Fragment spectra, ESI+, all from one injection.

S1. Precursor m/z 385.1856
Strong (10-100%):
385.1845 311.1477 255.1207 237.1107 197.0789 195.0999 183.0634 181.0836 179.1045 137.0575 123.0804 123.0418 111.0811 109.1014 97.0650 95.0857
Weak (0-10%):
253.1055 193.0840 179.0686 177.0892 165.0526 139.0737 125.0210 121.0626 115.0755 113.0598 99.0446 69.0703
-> Tentative composition C17H30NaO8+. tR 11.7 min.
Peak formulas, by exact mass: 385.1845: C17H30NaO8+ precursor; 255.1207: C11H20NaO5+ (loss of C6H10O3); 253.1055: C11H18NaO5+ (loss of C6H12O3); 237.1107: C11H18NaO4+ (loss of C6H12O4); 197.0789: C8H14NaO4+ (loss of C9H16O4); 195.0999: C9H16NaO3+ (loss of C8H14O5); 193.0840: C9H14NaO3+ (loss of C8H16O5); 183.0634: C7H12NaO4+; 181.0836: C8H14NaO3+; 179.1045: C9H16NaO2+; 179.0686: C8H12NaO3+; 177.0892: C9H14NaO2+; 165.0526: C7H10NaO3+; 139.0737: C6H12NaO2+; 137.0575: C6H10NaO2+; 125.0210: C4H6NaO3+; 123.0418: C5H8NaO2+; 121.0626: C6H10NaO+; 115.0755: C6H11O2+; 113.0598: C6H9O2+; 111.0811: C7H11O+; 109.1014: C8H13+; 99.0446: C5H7O2+; 97.0650: C6H9O+; 95.0857: C7H11+; 69.0703: C5H9+

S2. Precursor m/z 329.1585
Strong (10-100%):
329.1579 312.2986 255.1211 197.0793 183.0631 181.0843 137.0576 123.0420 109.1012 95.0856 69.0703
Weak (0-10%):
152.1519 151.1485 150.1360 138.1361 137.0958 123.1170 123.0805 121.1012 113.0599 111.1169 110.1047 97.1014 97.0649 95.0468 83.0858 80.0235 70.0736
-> Tentative composition C14H26NaO7+. This ion alone may not settle the call. tR 11.7 min.
Peak formulas, by exact mass: 329.1579: C14H26NaO7+ precursor; 255.1211: C11H20NaO5+ (loss of C3H6O2); 197.0793: C8H14NaO4+ (loss of C6H12O3); 183.0631: C7H12NaO4+ (loss of C7H14O3); 181.0843: C8H14NaO3+ (loss of C6H12O4); 151.1485: C11H19+ (loss of C3H7NaO7); 137.0576: C6H10NaO2+ (loss of C8H16O5); 123.1170: C9H15+; 123.0420: C5H8NaO2+; 113.0599: C6H9O2+; 111.1169: C8H15+; 109.1012: C8H13+; 97.1014: C7H13+; 97.0649: C6H9O+; 95.0856: C7H11+; 95.0468: C4H8NaO+; 83.0858: C6H11+; 69.0703: C5H9+

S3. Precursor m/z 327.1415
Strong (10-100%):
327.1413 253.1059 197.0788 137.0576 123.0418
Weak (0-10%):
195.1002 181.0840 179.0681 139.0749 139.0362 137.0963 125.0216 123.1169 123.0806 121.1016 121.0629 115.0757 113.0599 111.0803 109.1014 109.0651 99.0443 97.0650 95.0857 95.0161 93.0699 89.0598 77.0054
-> Likely formula C14H24O7 ([M+Na]+, ion C14H24NaO7+). tR 11.8 min.
Peak formulas, by exact mass: 327.1413: C14H24NaO7+ precursor; 253.1059: C11H18NaO5+ (loss of C3H6O2); 197.0788: C8H14NaO4+ (loss of C6H10O3); 181.0840: C8H14NaO3+ (loss of C6H10O4); 179.0681: C8H12NaO3+ (loss of C6H12O4); 137.0576: C6H10NaO2+ (loss of C8H14O5); 125.0216: C4H6NaO3+; 123.0418: C5H8NaO2+; 121.0629: C6H10NaO+; 115.0757: C6H11O2+; 113.0599: C6H9O2+; 111.0803: C7H11O+; 109.1014: C8H13+; 109.0651: C7H9O+; 97.0650: C6H9O+; 95.0857: C7H11+

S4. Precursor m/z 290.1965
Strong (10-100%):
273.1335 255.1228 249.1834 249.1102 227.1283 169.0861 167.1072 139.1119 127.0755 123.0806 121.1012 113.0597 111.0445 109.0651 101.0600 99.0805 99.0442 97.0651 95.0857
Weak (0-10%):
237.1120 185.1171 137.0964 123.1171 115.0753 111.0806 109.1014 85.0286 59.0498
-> Likely formula C14H24O5 ([M+NH4]+, ion C14H28NO5+). tR 11.8 min.
Peak formulas, by exact mass: 227.1283: C12H19O4+ (loss of C2H9NO); 185.1171: C10H17O3+ (loss of C4H11NO2); 139.1119: C9H15O+ (loss of C5H13NO4); 127.0755: C7H11O2+ (loss of C7H17NO3); 123.1171: C9H15+ (loss of C5H13NO5); 115.0753: C6H11O2+ (loss of C8H17NO3); 113.0597: C6H9O2+ (loss of C8H19NO3); 111.0806: C7H11O+ (loss of C7H17NO4); 111.0445: C6H7O2+ (loss of C8H21NO3); 109.1014: C8H13+ (loss of C6H15NO5); 109.0651: C7H9O+ (loss of C7H19NO4); 101.0600: C5H9O2+ (loss of C9H19NO3); 99.0805: C6H11O+ (loss of C8H17NO4); 99.0442: C5H7O2+ (loss of C9H21NO3); 97.0651: C6H9O+ (loss of C8H19NO4); 95.0857: C7H11+ (loss of C7H17NO5); 85.0286: C4H5O2+; 59.0498: C3H7O+

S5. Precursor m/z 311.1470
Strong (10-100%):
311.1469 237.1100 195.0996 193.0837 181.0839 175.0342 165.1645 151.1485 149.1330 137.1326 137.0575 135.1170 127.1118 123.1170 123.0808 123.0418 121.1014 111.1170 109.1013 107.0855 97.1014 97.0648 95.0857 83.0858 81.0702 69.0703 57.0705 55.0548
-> Likely formula C14H24O6 ([M+Na]+, ion C14H24NaO6+). tR 11.8 min.
Peak formulas, by exact mass: 311.1469: C14H24NaO6+ precursor; 237.1100: C11H18NaO4+ (loss of C3H6O2); 195.0996: C9H16NaO3+ (loss of C5H8O3); 193.0837: C9H14NaO3+ (loss of C5H10O3); 181.0839: C8H14NaO3+ (loss of C6H10O3); 165.1645: C12H21+ (loss of C2H3NaO6); 151.1485: C11H19+ (loss of C3H5NaO6); 149.1330: C11H17+ (loss of C3H7NaO6); 137.1326: C10H17+ (loss of C4H7NaO6); 137.0575: C6H10NaO2+ (loss of C8H14O4); 135.1170: C10H15+ (loss of C4H9NaO6); 127.1118: C8H15O+ (loss of C6H9NaO5); 123.1170: C9H15+ (loss of C5H9NaO6); 123.0418: C5H8NaO2+ (loss of C9H16O4); 111.1170: C8H15+; 109.1013: C8H13+; 107.0855: C8H11+; 97.1014: C7H13+; 97.0648: C6H9O+; 95.0857: C7H11+; 83.0858: C6H11+; 81.0702: C6H9+; 69.0703: C5H9+; 57.0705: C4H9+; 55.0548: C4H7+

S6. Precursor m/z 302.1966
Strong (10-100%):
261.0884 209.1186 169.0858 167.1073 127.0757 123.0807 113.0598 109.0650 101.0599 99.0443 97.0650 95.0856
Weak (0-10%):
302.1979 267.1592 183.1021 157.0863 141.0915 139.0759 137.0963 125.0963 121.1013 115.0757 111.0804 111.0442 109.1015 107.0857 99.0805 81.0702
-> Tentative composition C15H28NO5+. tR 11.8 min.
Peak formulas, by exact mass: 302.1979: C15H28NO5+ precursor; 267.1592: C15H23O4+ (loss of H2O + NH3); 209.1186: C12H17O3+ (loss of C3H11NO2); 183.1021: C10H15O3+ (loss of C5H13NO2); 169.0858: C9H13O3+ (loss of C6H15NO2); 167.1073: C10H15O2+ (loss of C5H13NO3); 157.0863: C8H13O3+ (loss of C7H15NO2); 141.0915: C8H13O2+ (loss of C7H15NO3); 139.0759: C8H11O2+ (loss of C7H17NO3); 127.0757: C7H11O2+ (loss of C8H17NO3); 125.0963: C8H13O+ (loss of C7H15NO4); 115.0757: C6H11O2+ (loss of C9H17NO3); 113.0598: C6H9O2+ (loss of C9H19NO3); 111.0804: C7H11O+ (loss of C8H17NO4); 111.0442: C6H7O2+ (loss of C9H21NO3); 109.1015: C8H13+ (loss of C7H15NO5); 109.0650: C7H9O+ (loss of C8H19NO4); 107.0857: C8H11+ (loss of C7H17NO5); 101.0599: C5H9O2+; 99.0805: C6H11O+; 99.0443: C5H7O2+; 97.0650: C6H9O+; 95.0856: C7H11+; 81.0702: C6H9+

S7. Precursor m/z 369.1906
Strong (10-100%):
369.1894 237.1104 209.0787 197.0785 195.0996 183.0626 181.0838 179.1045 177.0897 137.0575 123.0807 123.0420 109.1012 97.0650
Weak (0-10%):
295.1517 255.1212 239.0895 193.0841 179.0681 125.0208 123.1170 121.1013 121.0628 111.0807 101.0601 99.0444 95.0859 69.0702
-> Likely formula C17H30O7 ([M+Na]+, ion C17H30NaO7+). tR 11.8 min.
Peak formulas, by exact mass: 369.1894: C17H30NaO7+ precursor; 295.1517: C14H24NaO5+ (loss of C3H6O2); 255.1212: C11H20NaO5+ (loss of C6H10O2); 239.0895: C10H16NaO5+ (loss of C7H14O2); 237.1104: C11H18NaO4+ (loss of C6H12O3); 209.0787: C9H14NaO4+ (loss of C8H16O3); 197.0785: C8H14NaO4+ (loss of C9H16O3); 195.0996: C9H16NaO3+ (loss of C8H14O4); 193.0841: C9H14NaO3+ (loss of C8H16O4); 183.0626: C7H12NaO4+ (loss of C10H18O3); 181.0838: C8H14NaO3+ (loss of C9H16O4); 179.1045: C9H16NaO2+ (loss of C8H14O5); 179.0681: C8H12NaO3+ (loss of C9H18O4); 177.0897: C9H14NaO2+ (loss of C8H16O5); 137.0575: C6H10NaO2+; 125.0208: C4H6NaO3+; 123.1170: C9H15+; 123.0420: C5H8NaO2+; 121.0628: C6H10NaO+; 111.0807: C7H11O+; 109.1012: C8H13+; 101.0601: C5H9O2+; 99.0444: C5H7O2+; 97.0650: C6H9O+; 95.0859: C7H11+; 69.0702: C5H9+

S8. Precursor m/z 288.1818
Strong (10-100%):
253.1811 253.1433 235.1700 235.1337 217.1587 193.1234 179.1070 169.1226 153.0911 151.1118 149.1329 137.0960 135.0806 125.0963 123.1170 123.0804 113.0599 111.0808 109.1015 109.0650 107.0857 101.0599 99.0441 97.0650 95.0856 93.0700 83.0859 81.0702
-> Likely formula C14H22O5 ([M+NH4]+, ion C14H26NO5+). tR 12.0 min.
Peak formulas, by exact mass: 253.1433: C14H21O4+ (loss of H2O + NH3); 235.1337: C14H19O3+ (loss of 2 H2O + NH3); 193.1234: C12H17O2+ (loss of C2H9NO3); 179.1070: C11H15O2+ (loss of C3H11NO3); 169.1226: C10H17O2+ (loss of C4H9NO3); 153.0911: C9H13O2+ (loss of C5H13NO3); 151.1118: C10H15O+ (loss of C4H11NO4); 149.1329: C11H17+ (loss of C3H9NO5); 135.0806: C9H11O+ (loss of C5H15NO4); 125.0963: C8H13O+ (loss of C6H13NO4); 123.1170: C9H15+ (loss of C5H11NO5); 113.0599: C6H9O2+ (loss of C8H17NO3); 111.0808: C7H11O+ (loss of C7H15NO4); 109.1015: C8H13+ (loss of C6H13NO5); 109.0650: C7H9O+ (loss of C7H17NO4); 107.0857: C8H11+ (loss of C6H15NO5); 101.0599: C5H9O2+ (loss of C9H17NO3); 99.0441: C5H7O2+ (loss of C9H19NO3); 97.0650: C6H9O+ (loss of C8H17NO4); 95.0856: C7H11+ (loss of C7H15NO5); 93.0700: C7H9+ (loss of C7H17NO5); 83.0859: C6H11+; 81.0702: C6H9+

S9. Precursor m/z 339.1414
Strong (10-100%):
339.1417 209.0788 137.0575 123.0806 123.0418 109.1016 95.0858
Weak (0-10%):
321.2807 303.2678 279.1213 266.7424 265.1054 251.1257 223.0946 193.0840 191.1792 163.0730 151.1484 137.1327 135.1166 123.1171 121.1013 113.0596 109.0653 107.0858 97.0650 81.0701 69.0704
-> Likely formula C15H24O7 ([M+Na]+, ion C15H24NaO7+). This ion alone may not settle the call. tR 12.0 min.
Peak formulas, by exact mass: 339.1417: C15H24NaO7+ precursor; 265.1054: C12H18NaO5+ (loss of C3H6O2); 251.1257: C12H20NaO4+ (loss of C3H4O3); 223.0946: C10H16NaO4+ (loss of C5H8O3); 209.0788: C9H14NaO4+ (loss of C6H10O3); 193.0840: C9H14NaO3+ (loss of C6H10O4); 151.1484: C11H19+ (loss of C4H5NaO7); 137.1327: C10H17+; 137.0575: C6H10NaO2+; 123.1171: C9H15+; 123.0418: C5H8NaO2+; 109.1016: C8H13+; 95.0858: C7H11+; 69.0704: C5H9+

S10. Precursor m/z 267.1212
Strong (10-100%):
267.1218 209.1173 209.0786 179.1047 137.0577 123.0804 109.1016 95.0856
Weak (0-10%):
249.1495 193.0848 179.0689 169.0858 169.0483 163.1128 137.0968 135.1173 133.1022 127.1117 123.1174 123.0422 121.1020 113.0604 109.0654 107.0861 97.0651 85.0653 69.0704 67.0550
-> Likely formula C12H20O5 ([M+Na]+, ion C12H20NaO5+). tR 12.1 min.
Peak formulas, by exact mass: 267.1218: C12H20NaO5+ precursor; 209.1173: C12H17O3+ (loss of H3NaO2); 209.0786: C9H14NaO4+ (loss of C3H6O); 193.0848: C9H14NaO3+ (loss of C3H6O2); 179.1047: C9H16NaO2+ (loss of C3H4O3); 179.0689: C8H12NaO3+ (loss of C4H8O2); 169.0858: C9H13O3+ (loss of C3H7NaO2); 169.0483: C6H10NaO4+ (loss of C6H10O); 163.1128: C11H15O+ (loss of CH5NaO4); 137.0577: C6H10NaO2+ (loss of C6H10O3); 135.1173: C10H15+ (loss of C2H5NaO5); 133.1022: C10H13+ (loss of C2H7NaO5); 127.1117: C8H15O+ (loss of C4H5NaO4); 123.1174: C9H15+ (loss of C3H5NaO5); 123.0422: C5H8NaO2+ (loss of C7H12O3); 113.0604: C6H9O2+ (loss of C6H11NaO3); 109.1016: C8H13+ (loss of C4H7NaO5); 109.0654: C7H9O+ (loss of C5H11NaO4); 107.0861: C8H11+ (loss of C4H9NaO5); 97.0651: C6H9O+ (loss of C6H11NaO4); 95.0856: C7H11+ (loss of C5H9NaO5); 85.0653: C5H9O+ (loss of C7H11NaO4); 69.0704: C5H9+ (loss of C7H11NaO5); 67.0550: C5H7+

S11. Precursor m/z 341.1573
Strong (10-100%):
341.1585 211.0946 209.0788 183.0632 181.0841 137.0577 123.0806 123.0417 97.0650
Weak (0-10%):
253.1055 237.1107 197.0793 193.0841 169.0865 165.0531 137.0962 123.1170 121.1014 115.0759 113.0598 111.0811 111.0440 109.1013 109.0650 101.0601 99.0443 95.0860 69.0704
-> Likely formula C15H26O7 ([M+Na]+, ion C15H26NaO7+). tR 12.1 min.
Peak formulas, by exact mass: 341.1585: C15H26NaO7+ precursor; 253.1055: C11H18NaO5+ (loss of C4H8O2); 237.1107: C11H18NaO4+ (loss of C4H8O3); 211.0946: C9H16NaO4+ (loss of C6H10O3); 209.0788: C9H14NaO4+ (loss of C6H12O3); 197.0793: C8H14NaO4+ (loss of C7H12O3); 193.0841: C9H14NaO3+ (loss of C6H12O4); 183.0632: C7H12NaO4+ (loss of C8H14O3); 181.0841: C8H14NaO3+ (loss of C7H12O4); 169.0865: C9H13O3+ (loss of C6H13NaO4); 165.0531: C7H10NaO3+ (loss of C8H16O4); 137.0577: C6H10NaO2+; 123.1170: C9H15+; 123.0417: C5H8NaO2+; 115.0759: C6H11O2+; 113.0598: C6H9O2+; 111.0811: C7H11O+; 111.0440: C6H7O2+; 109.1013: C8H13+; 109.0650: C7H9O+; 101.0601: C5H9O2+; 99.0443: C5H7O2+; 97.0650: C6H9O+; 95.0860: C7H11+; 69.0704: C5H9+

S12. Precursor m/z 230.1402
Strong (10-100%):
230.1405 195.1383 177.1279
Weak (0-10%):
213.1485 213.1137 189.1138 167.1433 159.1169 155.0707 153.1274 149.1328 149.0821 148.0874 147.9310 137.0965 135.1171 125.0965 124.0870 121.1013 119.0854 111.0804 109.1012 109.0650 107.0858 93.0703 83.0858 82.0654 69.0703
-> Tentative composition C11H20NO4+. This ion alone may not settle the call. tR 12.1 min.

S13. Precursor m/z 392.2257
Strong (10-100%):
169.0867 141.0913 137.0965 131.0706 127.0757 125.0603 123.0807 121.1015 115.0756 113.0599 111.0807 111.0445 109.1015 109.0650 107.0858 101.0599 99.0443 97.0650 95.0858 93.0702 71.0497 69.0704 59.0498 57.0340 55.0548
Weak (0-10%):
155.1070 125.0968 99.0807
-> Tentative composition C18H34NO8+. tR 12.1 min.
Peak formulas, by exact mass: 169.0867: C9H13O3+; 155.1070: C9H15O2+; 141.0913: C8H13O2+; 131.0706: C6H11O3+; 127.0757: C7H11O2+; 125.0968: C8H13O+; 125.0603: C7H9O2+; 115.0756: C6H11O2+; 113.0599: C6H9O2+; 111.0807: C7H11O+; 111.0445: C6H7O2+; 109.1015: C8H13+; 109.0650: C7H9O+; 107.0858: C8H11+; 101.0599: C5H9O2+; 99.0807: C6H11O+; 99.0443: C5H7O2+; 97.0650: C6H9O+; 95.0858: C7H11+; 93.0702: C7H9+; 71.0497: C4H7O+; 69.0704: C5H9+; 59.0498: C3H7O+; 57.0340: C3H5O+; 55.0548: C4H7+

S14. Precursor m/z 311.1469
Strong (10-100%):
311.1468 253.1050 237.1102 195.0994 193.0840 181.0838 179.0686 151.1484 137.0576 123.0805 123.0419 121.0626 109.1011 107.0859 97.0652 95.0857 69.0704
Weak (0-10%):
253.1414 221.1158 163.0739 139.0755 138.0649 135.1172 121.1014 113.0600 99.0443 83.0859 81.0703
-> Likely formula C14H24O6 ([M+Na]+, ion C14H24NaO6+). tR 12.2 min.
Peak formulas, by exact mass: 311.1468: C14H24NaO6+ precursor; 253.1414: C12H22NaO4+ (loss of C2H2O2); 253.1050: C11H18NaO5+ (loss of C3H6O); 237.1102: C11H18NaO4+ (loss of C3H6O2); 221.1158: C11H18NaO3+ (loss of C3H6O3); 195.0994: C9H16NaO3+ (loss of C5H8O3); 193.0840: C9H14NaO3+ (loss of C5H10O3); 181.0838: C8H14NaO3+ (loss of C6H10O3); 179.0686: C8H12NaO3+ (loss of C6H12O3); 163.0739: C8H12NaO2+ (loss of C6H12O4); 151.1484: C11H19+ (loss of C3H5NaO6); 139.0755: C8H11O2+ (loss of C6H13NaO4); 137.0576: C6H10NaO2+ (loss of C8H14O4); 135.1172: C10H15+ (loss of C4H9NaO6); 123.0419: C5H8NaO2+ (loss of C9H16O4); 121.0626: C6H10NaO+ (loss of C8H14O5); 113.0600: C6H9O2+ (loss of C8H15NaO4); 109.1011: C8H13+; 107.0859: C8H11+; 99.0443: C5H7O2+; 97.0652: C6H9O+; 95.0857: C7H11+; 83.0859: C6H11+; 81.0703: C6H9+; 69.0704: C5H9+

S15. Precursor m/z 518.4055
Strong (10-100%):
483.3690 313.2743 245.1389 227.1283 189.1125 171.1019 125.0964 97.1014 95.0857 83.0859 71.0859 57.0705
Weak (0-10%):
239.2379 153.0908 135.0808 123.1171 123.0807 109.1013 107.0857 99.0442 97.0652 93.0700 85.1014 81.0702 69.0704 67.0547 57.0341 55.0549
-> Tentative composition C28H56NO7+. tR 12.2 min.
Peak formulas, by exact mass: 483.3690: C28H51O6+ (loss of H2O + NH3); 313.2743: C19H37O3+; 245.1389: C12H21O5+; 227.1283: C12H19O4+; 189.1125: C9H17O4+; 171.1019: C9H15O3+; 153.0908: C9H13O2+; 135.0808: C9H11O+; 125.0964: C8H13O+; 109.1013: C8H13+; 107.0857: C8H11+; 97.1014: C7H13+; 95.0857: C7H11+; 85.1014: C6H13+; 83.0859: C6H11+; 81.0702: C6H9+; 71.0859: C5H11+; 69.0704: C5H9+; 67.0547: C5H7+; 57.0705: C4H9+; 57.0341: C3H5O+; 55.0549: C4H7+

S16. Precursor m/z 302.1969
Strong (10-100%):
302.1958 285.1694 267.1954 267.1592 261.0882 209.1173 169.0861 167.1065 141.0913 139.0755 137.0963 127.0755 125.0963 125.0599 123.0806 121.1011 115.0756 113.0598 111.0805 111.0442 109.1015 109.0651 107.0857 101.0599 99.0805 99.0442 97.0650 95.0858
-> Tentative composition C15H28NO5+. tR 12.2 min.
Peak formulas, by exact mass: 302.1958: C15H28NO5+ precursor; 285.1694: C15H25O5+ (loss of NH3); 267.1592: C15H23O4+ (loss of H2O + NH3); 209.1173: C12H17O3+ (loss of C3H11NO2); 169.0861: C9H13O3+ (loss of C6H15NO2); 167.1065: C10H15O2+ (loss of C5H13NO3); 141.0913: C8H13O2+ (loss of C7H15NO3); 139.0755: C8H11O2+ (loss of C7H17NO3); 127.0755: C7H11O2+ (loss of C8H17NO3); 125.0963: C8H13O+ (loss of C7H15NO4); 125.0599: C7H9O2+ (loss of C8H19NO3); 115.0756: C6H11O2+ (loss of C9H17NO3); 113.0598: C6H9O2+ (loss of C9H19NO3); 111.0805: C7H11O+ (loss of C8H17NO4); 111.0442: C6H7O2+ (loss of C9H21NO3); 109.1015: C8H13+ (loss of C7H15NO5); 109.0651: C7H9O+ (loss of C8H19NO4); 107.0857: C8H11+ (loss of C7H17NO5); 101.0599: C5H9O2+; 99.0805: C6H11O+; 99.0442: C5H7O2+; 97.0650: C6H9O+; 95.0858: C7H11+

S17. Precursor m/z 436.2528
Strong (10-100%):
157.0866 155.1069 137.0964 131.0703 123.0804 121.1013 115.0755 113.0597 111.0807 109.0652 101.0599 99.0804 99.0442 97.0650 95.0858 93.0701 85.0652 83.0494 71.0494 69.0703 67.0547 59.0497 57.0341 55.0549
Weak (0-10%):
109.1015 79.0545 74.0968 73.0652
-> Likely formula C20H34O9 ([M+NH4]+, ion C20H38NO9+). tR 12.2 min.
Peak formulas, by exact mass: 157.0866: C8H13O3+; 155.1069: C9H15O2+; 131.0703: C6H11O3+; 115.0755: C6H11O2+; 113.0597: C6H9O2+; 111.0807: C7H11O+; 109.1015: C8H13+; 109.0652: C7H9O+; 101.0599: C5H9O2+; 99.0804: C6H11O+; 99.0442: C5H7O2+; 97.0650: C6H9O+; 95.0858: C7H11+; 93.0701: C7H9+; 85.0652: C5H9O+; 83.0494: C5H7O+; 79.0545: C6H7+; 73.0652: C4H9O+; 71.0494: C4H7O+; 69.0703: C5H9+; 67.0547: C5H7+; 59.0497: C3H7O+; 57.0341: C3H5O+; 55.0549: C4H7+

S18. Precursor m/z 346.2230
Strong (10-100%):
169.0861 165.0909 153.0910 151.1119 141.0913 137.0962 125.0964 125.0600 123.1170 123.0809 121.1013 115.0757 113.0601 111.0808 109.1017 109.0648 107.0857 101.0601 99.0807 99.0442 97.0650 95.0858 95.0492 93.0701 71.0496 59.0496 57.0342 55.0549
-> Likely formula C17H28O6 ([M+NH4]+, ion C17H32NO6+). tR 12.2 min.
Peak formulas, by exact mass: 169.0861: C9H13O3+ (loss of C8H19NO3); 165.0909: C10H13O2+ (loss of C7H19NO4); 153.0910: C9H13O2+ (loss of C8H19NO4); 151.1119: C10H15O+ (loss of C7H17NO5); 141.0913: C8H13O2+; 125.0964: C8H13O+; 125.0600: C7H9O2+; 123.1170: C9H15+; 115.0757: C6H11O2+; 113.0601: C6H9O2+; 111.0808: C7H11O+; 109.1017: C8H13+; 109.0648: C7H9O+; 107.0857: C8H11+; 101.0601: C5H9O2+; 99.0807: C6H11O+; 99.0442: C5H7O2+; 97.0650: C6H9O+; 95.0858: C7H11+; 95.0492: C6H7O+; 93.0701: C7H9+; 71.0496: C4H7O+; 59.0496: C3H7O+; 57.0342: C3H5O+; 55.0549: C4H7+

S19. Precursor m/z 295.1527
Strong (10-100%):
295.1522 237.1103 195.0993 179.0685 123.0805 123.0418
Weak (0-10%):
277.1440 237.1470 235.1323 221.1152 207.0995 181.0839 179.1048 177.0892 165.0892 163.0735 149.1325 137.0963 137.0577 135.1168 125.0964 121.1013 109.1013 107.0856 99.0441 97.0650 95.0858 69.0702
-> Likely formula C14H24O5 ([M+Na]+, ion C14H24NaO5+). tR 12.3 min.
Peak formulas, by exact mass: 295.1522: C14H24NaO5+ precursor; 237.1470: C12H22NaO3+ (loss of C2H2O2); 237.1103: C11H18NaO4+ (loss of C3H6O); 235.1323: C14H19O3+ (loss of H5NaO2); 221.1152: C11H18NaO3+ (loss of C3H6O2); 207.0995: C10H16NaO3+ (loss of C4H8O2); 195.0993: C9H16NaO3+ (loss of C5H8O2); 181.0839: C8H14NaO3+ (loss of C6H10O2); 179.1048: C9H16NaO2+ (loss of C5H8O3); 179.0685: C8H12NaO3+ (loss of C6H12O2); 177.0892: C9H14NaO2+ (loss of C5H10O3); 165.0892: C8H14NaO2+ (loss of C6H10O3); 163.0735: C8H12NaO2+ (loss of C6H12O3); 149.1325: C11H17+ (loss of C3H7NaO5); 137.0577: C6H10NaO2+ (loss of C8H14O3); 135.1168: C10H15+ (loss of C4H9NaO5); 125.0964: C8H13O+ (loss of C6H11NaO4); 123.0418: C5H8NaO2+ (loss of C9H16O3); 109.1013: C8H13+ (loss of C6H11NaO5); 107.0856: C8H11+ (loss of C6H13NaO5); 99.0441: C5H7O2+ (loss of C9H17NaO3); 97.0650: C6H9O+ (loss of C8H15NaO4); 95.0858: C7H11+; 69.0702: C5H9+

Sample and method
Species: Mus musculus
Instrument: Q Exactive
Preparation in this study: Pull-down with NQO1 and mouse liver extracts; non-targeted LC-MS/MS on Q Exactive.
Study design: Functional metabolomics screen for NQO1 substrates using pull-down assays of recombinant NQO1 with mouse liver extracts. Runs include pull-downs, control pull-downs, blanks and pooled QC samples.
Material: liver extract
Project: Functional Metabolomics - NQO1 substrate screen
